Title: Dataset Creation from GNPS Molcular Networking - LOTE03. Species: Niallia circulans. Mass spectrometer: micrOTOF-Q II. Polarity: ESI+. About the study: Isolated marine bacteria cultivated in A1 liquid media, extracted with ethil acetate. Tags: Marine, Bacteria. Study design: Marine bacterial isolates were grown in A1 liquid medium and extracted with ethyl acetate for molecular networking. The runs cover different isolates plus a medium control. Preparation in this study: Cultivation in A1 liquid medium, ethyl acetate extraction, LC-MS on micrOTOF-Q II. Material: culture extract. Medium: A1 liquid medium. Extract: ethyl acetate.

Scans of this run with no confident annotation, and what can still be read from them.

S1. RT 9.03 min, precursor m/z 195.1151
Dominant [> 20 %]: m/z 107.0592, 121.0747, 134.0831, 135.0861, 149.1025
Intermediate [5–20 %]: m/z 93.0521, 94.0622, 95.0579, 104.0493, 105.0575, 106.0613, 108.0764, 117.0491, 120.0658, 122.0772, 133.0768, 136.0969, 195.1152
Unassigned.

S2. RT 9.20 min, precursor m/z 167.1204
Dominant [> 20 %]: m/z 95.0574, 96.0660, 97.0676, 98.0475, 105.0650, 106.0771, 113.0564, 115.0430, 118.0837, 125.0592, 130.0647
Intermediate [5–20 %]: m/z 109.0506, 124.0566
No annotation.

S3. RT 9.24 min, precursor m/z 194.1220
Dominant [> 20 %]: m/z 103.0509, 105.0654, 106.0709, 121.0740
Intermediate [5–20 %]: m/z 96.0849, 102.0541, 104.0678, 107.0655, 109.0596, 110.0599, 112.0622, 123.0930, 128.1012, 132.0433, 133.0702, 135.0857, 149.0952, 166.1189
Unassigned.

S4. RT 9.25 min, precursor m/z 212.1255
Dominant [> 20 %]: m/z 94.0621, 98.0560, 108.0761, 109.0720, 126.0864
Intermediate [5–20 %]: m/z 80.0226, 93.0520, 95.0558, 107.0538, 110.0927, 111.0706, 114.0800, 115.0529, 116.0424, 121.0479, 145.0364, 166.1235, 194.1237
Unknown.

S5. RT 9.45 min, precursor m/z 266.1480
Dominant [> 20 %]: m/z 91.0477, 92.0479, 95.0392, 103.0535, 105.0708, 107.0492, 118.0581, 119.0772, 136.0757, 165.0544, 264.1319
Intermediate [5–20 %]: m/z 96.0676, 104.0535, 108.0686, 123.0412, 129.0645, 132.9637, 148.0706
Not annotated.

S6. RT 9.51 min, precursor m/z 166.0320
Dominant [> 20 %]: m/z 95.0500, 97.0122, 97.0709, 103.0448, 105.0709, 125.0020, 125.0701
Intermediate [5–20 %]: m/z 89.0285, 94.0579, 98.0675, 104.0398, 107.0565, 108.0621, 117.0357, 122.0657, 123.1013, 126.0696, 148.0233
No annotation.

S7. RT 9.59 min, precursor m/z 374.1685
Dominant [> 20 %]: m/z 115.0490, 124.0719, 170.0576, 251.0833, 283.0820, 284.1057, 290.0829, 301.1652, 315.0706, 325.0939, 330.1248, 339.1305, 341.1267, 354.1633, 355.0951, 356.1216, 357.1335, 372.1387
Mass differences fit HF to 354.1633, H2O + NH3 to 339.1305.

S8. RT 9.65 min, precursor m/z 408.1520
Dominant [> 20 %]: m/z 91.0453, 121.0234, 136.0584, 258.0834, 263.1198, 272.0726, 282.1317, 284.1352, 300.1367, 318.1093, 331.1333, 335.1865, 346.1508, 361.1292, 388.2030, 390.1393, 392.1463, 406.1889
Unknown.

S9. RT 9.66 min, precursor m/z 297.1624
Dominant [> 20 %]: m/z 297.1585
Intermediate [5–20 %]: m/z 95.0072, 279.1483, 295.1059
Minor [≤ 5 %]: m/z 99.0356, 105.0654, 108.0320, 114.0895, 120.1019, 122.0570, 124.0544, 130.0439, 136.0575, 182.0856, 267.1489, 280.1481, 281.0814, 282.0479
Fragments with one fitting formula: 120.1019 C5H14NO2+, 105.0654 C3H9N2O2+.

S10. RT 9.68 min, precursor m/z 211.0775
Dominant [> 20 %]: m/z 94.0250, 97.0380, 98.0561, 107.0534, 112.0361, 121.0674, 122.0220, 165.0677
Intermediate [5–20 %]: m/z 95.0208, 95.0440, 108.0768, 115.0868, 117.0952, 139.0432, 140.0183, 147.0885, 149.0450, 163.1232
Unknown.

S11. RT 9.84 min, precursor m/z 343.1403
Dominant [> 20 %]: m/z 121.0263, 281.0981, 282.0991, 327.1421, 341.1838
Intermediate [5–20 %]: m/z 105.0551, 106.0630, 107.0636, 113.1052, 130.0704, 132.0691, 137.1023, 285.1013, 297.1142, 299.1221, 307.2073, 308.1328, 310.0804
Fragments with one fitting formula: 105.0551 C4H9O3+.

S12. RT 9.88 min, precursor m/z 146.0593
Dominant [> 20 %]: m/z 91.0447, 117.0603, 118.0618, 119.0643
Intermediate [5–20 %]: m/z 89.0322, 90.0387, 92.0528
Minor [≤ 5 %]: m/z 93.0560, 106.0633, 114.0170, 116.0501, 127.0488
Tentative composition C9H8NO+. This scan alone may not settle the call. Much of the strong signal is not assigned to this ion.

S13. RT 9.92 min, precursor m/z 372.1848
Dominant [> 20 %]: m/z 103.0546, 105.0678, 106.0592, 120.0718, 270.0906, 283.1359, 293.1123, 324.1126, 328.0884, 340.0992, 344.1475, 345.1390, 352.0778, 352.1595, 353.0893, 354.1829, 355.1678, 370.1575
Fragments with one fitting formula: 103.0546 C8H7+.

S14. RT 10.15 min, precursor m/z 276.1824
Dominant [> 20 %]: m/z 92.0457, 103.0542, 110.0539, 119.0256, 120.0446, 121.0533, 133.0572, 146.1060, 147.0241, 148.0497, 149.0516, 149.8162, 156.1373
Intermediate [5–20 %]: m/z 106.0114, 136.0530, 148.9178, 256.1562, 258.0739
Unknown.

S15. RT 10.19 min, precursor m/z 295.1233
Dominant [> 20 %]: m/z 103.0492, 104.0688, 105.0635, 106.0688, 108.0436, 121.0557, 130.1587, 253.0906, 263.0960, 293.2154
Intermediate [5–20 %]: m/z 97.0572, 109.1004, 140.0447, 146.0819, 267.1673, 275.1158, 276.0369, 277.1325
Mass differences fit HF to 275.1158, CH4O to 263.0960. Fragments with one fitting formula: 140.0447 C5H6N3O2+, 103.0492 C3H7N2O2+.

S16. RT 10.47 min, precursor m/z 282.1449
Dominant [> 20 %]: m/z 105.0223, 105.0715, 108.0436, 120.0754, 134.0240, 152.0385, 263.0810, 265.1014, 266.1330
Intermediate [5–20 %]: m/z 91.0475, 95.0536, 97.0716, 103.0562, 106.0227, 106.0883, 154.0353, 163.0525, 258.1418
Not annotated.

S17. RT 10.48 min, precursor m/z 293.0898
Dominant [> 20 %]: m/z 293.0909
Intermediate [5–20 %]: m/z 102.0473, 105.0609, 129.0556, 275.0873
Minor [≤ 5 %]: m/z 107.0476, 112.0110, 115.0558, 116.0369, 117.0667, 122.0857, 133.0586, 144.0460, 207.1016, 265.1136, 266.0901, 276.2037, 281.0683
Tentative composition C17H13N2O3+. This scan alone may not settle the call.

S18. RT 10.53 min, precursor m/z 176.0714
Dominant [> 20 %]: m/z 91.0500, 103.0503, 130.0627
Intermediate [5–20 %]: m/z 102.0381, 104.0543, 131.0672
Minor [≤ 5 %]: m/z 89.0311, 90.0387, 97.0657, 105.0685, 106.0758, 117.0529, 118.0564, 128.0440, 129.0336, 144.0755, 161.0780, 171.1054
Tentative composition C10H10NO2+. This scan alone may not settle the call. Much of the strong signal is not assigned to this ion.

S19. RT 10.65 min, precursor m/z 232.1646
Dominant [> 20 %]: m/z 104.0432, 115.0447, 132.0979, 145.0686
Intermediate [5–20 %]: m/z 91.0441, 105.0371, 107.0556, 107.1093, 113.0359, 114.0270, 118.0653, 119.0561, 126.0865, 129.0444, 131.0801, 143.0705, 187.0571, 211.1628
No confident match or formula.

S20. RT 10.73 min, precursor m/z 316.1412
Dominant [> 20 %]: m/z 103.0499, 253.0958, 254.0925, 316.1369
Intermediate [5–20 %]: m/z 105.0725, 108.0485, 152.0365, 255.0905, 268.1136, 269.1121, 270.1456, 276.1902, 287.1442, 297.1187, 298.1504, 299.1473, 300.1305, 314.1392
Fragments with one fitting formula: 103.0499 C3H7N2O2+. Ranked ion formulas (unconfirmed): C15H18N5O3+ (49% of fragment height).

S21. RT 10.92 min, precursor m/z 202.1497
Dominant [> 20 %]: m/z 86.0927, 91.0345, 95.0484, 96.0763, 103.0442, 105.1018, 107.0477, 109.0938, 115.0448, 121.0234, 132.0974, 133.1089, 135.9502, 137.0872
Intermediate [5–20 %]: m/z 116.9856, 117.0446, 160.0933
Unknown.

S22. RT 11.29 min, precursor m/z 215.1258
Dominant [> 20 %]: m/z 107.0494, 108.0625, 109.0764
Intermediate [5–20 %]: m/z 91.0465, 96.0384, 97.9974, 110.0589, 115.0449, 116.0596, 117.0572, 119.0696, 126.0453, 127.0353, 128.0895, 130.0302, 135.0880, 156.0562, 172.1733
Fragments with one fitting formula: 119.0696 C5H11O3+, 109.0764 C6H9N2+.

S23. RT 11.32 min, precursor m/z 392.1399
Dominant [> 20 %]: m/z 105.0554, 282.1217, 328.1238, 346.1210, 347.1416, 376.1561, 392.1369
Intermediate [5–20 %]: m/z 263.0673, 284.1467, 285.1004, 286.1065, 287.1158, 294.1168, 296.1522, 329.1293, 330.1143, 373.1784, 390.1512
Mass differences fit CH2O2 + H2O to 328.1238. Fragments with one fitting formula: 105.0554 C4H9O3+.

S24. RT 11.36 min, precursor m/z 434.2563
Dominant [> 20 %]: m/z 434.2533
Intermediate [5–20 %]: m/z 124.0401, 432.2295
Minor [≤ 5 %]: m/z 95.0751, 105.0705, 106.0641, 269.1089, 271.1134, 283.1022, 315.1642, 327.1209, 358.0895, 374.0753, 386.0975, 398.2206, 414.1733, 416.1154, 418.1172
Fragments with one fitting formula: 124.0401 C6H6NO2+, 105.0705 C8H9+.

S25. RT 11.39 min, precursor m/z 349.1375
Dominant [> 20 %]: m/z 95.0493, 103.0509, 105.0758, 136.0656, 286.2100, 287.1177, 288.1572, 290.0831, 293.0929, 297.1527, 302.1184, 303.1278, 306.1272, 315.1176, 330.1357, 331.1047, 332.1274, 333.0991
Not annotated.
